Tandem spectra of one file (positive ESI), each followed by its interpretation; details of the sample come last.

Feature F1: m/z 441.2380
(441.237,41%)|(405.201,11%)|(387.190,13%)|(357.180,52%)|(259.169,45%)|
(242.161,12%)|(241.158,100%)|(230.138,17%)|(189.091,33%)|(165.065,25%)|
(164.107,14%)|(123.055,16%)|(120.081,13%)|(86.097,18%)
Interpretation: Low-mass fragments fit 164.107 C10H14NO+, 123.055 C6H7N2O+, 120.081 C8H10N+, 86.097 C5H12N+. Retention 294 s.

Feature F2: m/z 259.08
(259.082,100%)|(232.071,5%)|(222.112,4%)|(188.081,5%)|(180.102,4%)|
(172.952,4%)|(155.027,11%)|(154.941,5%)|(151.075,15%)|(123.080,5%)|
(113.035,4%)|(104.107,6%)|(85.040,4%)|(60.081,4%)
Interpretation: Low-mass fragments fit 123.080 C8H11O+, 113.035 C4H5N2O2+. Retention 292 s.

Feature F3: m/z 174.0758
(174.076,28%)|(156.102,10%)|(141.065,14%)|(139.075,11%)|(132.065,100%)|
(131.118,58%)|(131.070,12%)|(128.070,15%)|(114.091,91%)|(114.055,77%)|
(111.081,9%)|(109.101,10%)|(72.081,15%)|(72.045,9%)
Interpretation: Low-mass fragments fit 132.065 C5H10NO3+, 131.070 C6H11O3+, 128.070 C6H10NO2+, 114.091 C6H12NO+, 114.055 C5H8NO2+, 111.081 C7H11O+. Retention 292 s.

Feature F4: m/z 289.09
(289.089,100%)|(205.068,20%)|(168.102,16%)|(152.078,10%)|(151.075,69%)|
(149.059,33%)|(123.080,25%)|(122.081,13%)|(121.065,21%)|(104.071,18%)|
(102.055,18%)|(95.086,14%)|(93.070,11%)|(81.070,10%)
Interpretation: Low-mass fragments fit 123.080 C8H11O+, 122.081 C4H12NO3+, 121.065 C8H9O+, 104.071 C4H10NO2+, 102.055 C4H8NO2+, 95.086 C7H11+, 93.070 C7H9+. Retention 290 s.

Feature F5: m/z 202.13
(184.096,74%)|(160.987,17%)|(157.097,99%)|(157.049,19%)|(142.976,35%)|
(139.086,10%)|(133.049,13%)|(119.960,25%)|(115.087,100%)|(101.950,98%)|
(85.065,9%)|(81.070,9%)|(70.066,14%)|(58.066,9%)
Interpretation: Low-mass fragments fit 157.097 C7H13N2O2+, 115.087 C5H11N2O+. Retention 286 s.

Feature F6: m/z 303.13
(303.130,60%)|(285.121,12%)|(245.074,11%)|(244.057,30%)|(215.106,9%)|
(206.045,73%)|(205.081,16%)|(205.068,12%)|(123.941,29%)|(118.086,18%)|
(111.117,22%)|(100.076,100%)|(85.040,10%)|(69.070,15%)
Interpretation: Low-mass fragments fit 118.086 C5H12NO2+, 111.117 C8H15+, 100.076 C5H10NO+, 85.040 C3H5N2O+. Retention 279 s.

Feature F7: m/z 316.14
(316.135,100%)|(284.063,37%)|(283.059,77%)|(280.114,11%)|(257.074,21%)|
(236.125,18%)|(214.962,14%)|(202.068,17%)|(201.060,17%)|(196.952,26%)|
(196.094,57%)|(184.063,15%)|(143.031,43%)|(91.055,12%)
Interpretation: Low-mass fragments fit 91.055 C7H7+. Possible markers: 91.055 (benzyl or tropylium). Retention 274 s.

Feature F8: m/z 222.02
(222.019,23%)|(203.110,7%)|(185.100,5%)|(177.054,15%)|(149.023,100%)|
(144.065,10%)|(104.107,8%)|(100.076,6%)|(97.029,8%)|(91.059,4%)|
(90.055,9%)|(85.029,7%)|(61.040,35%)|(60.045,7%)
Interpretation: Low-mass fragments fit 149.023 C8H5O3+, 90.055 C3H8NO2+, 85.029 C4H5O2+. Possible markers: 149.023 (phthalate). Retention 281 s.

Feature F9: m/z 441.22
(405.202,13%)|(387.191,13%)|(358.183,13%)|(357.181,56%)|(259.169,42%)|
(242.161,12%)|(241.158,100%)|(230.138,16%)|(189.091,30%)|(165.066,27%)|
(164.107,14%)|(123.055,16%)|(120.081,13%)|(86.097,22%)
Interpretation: Low-mass fragments fit 164.107 C10H14NO+, 123.055 C6H7N2O+, 120.081 C8H10N+. Retention 296 s.

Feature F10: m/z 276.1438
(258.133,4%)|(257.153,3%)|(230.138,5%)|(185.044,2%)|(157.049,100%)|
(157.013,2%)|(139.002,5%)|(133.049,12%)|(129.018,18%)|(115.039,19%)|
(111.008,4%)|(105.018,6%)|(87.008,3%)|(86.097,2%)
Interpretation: Low-mass fragments fit 157.049 C7H9O4+, 133.049 C5H9O4+, 129.018 C5H5O4+, 115.039 C5H7O3+, 105.018 C3H5O4+. Retention 286 s.

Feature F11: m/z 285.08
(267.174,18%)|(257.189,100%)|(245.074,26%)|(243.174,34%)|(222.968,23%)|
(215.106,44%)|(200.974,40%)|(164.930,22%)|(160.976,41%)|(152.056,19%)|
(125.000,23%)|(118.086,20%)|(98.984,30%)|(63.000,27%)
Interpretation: Not annotated. Retention 275 s.

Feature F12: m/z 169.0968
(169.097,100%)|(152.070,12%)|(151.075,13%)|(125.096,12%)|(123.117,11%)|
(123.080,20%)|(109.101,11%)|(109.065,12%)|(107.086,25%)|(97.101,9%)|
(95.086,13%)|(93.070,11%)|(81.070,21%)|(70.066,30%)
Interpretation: Low-mass fragments fit 152.070 C8H10NO2+, 125.096 C8H13O+, 123.080 C8H11O+, 109.065 C7H9O+, 107.086 C8H11+, 97.101 C7H13+, 95.086 C7H11+, 93.070 C7H9+. Retention 297 s.

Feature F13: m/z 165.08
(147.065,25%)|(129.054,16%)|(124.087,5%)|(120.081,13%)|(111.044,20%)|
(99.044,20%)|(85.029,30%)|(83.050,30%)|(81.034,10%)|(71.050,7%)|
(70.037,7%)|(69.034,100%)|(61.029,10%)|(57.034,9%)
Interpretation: Low-mass fragments fit 120.081 C8H10N+, 111.044 C6H7O2+, 99.044 C5H7O2+. Retention 276 s.

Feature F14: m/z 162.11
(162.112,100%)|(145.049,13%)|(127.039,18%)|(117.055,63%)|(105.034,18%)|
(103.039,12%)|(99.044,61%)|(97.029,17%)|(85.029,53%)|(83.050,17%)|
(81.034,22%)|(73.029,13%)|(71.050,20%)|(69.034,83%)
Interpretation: Unknown. Retention 281 s.

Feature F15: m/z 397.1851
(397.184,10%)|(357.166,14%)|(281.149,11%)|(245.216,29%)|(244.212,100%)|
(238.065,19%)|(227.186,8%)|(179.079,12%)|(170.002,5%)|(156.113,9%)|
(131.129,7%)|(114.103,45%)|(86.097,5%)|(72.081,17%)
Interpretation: Low-mass fragments fit 156.113 C7H14N3O+, 131.129 C5H15N4+, 114.103 C5H12N3+, 86.097 C5H12N+. Retention 295 s.

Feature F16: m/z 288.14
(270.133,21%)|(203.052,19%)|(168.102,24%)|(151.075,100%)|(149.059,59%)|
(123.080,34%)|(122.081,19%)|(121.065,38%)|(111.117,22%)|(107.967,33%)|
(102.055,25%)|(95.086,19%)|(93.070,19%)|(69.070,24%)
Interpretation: Low-mass fragments fit 123.080 C8H11O+, 122.081 C4H12NO3+, 121.065 C8H9O+, 111.117 C8H15+, 102.055 C4H8NO2+, 95.086 C7H11+, 93.070 C7H9+. Retention 286 s.

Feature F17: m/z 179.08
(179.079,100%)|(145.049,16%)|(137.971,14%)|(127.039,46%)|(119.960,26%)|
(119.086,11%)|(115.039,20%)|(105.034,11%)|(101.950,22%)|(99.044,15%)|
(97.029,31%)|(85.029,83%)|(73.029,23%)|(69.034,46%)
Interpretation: Low-mass fragments fit 99.044 C5H7O2+, 97.029 C5H5O2+. Retention 277 s.

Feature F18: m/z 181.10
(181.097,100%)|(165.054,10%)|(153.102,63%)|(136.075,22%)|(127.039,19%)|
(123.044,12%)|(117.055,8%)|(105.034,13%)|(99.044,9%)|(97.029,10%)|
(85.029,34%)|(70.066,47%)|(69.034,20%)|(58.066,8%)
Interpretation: Unassigned. Retention 275 s.

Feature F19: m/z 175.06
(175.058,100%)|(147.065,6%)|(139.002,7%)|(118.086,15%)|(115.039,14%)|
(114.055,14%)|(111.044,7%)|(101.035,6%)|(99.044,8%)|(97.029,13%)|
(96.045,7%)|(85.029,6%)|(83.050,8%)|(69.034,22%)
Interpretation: Low-mass fragments fit 147.065 C6H11O4+, 115.039 C5H7O3+, 114.055 C5H8NO2+, 111.044 C6H7O2+, 101.035 C3H5N2O2+, 99.044 C5H7O2+, 97.029 C5H5O2+, 96.045 C5H6NO+. Retention 276 s.

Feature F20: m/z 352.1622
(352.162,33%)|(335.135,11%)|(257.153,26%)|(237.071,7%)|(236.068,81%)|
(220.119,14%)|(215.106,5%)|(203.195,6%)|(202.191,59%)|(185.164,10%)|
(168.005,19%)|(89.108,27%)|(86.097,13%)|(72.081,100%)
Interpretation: Low-mass fragments fit 89.108 C4H13N2+, 86.097 C5H12N+. Retention 287 s.

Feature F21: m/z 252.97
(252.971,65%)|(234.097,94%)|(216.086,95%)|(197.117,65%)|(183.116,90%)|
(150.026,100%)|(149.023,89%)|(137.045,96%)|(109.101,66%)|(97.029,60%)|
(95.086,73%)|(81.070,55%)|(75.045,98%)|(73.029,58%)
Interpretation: Unassigned. Retention 275 s.

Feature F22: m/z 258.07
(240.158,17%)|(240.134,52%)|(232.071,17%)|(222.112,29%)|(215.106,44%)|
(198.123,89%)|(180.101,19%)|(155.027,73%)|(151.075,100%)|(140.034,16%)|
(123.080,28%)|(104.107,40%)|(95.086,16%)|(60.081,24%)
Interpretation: Low-mass fragments fit 140.034 C6H6NO3+. Retention 292 s.

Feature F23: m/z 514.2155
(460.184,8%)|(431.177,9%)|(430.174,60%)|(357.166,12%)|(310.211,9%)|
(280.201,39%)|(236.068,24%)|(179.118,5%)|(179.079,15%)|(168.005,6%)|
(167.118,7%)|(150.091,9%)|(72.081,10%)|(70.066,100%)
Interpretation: Low-mass fragments fit 167.118 C9H15N2O+, 150.091 C9H12NO+. Retention 289 s.

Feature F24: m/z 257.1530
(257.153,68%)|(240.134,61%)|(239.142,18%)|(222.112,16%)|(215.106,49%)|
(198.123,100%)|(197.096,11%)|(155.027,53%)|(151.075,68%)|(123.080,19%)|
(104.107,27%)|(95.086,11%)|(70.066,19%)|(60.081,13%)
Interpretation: Low-mass fragments fit 151.075 C9H11O2+, 123.080 C8H11O+, 104.107 C5H14NO+, 95.086 C7H11+. Possible markers: 104.107 (choline). Retention 291 s.

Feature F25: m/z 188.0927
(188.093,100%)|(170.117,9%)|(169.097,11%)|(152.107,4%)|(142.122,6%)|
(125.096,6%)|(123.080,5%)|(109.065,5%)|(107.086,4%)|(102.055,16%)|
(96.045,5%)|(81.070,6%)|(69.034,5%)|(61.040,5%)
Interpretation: Low-mass fragments fit 125.096 C8H13O+, 123.080 C8H11O+, 109.065 C7H9O+, 102.055 C4H8NO2+, 96.045 C5H6NO+. Retention 289 s.

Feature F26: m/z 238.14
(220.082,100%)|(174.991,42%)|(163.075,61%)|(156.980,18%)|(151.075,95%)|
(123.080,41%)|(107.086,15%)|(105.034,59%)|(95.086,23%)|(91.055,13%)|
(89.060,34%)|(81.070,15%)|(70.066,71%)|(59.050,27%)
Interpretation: Low-mass fragments fit 95.086 C7H11+, 89.060 C4H9O2+. Possible markers: 89.060 (polyethylene glycol unit). Retention 285 s.

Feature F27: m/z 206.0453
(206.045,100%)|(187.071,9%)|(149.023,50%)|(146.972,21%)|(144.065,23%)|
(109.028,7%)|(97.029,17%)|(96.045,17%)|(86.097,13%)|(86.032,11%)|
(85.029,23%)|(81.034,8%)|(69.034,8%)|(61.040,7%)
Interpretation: Low-mass fragments fit 144.065 C6H10NO3+, 109.028 C6H5O2+, 97.029 C5H5O2+, 96.045 C5H6NO+. Retention 281 s.

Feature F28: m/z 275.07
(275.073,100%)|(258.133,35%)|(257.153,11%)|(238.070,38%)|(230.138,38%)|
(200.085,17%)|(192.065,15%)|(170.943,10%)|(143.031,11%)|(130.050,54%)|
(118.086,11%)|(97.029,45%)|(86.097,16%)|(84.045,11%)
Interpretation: Low-mass fragments fit 130.050 C5H8NO3+, 118.086 C5H12NO2+, 97.029 C5H5O2+, 86.097 C5H12N+, 84.045 C4H6NO+. Possible markers: 86.097 (leucine or isoleucine immonium), 84.045 (glutamate or glutamine fragment). Retention 280 s.

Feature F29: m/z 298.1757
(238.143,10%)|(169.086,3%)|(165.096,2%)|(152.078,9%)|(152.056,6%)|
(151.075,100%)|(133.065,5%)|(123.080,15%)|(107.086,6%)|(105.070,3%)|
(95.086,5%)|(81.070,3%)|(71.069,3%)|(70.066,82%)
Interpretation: Low-mass fragments fit 151.075 C9H11O2+, 123.080 C8H11O+, 107.086 C8H11+, 95.086 C7H11+. Retention 289 s.

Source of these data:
Organism or sample type: Aspergillus wentii
Mass spectrometer: Q Exactive
Data set: FAC-MS A terreus
Accession: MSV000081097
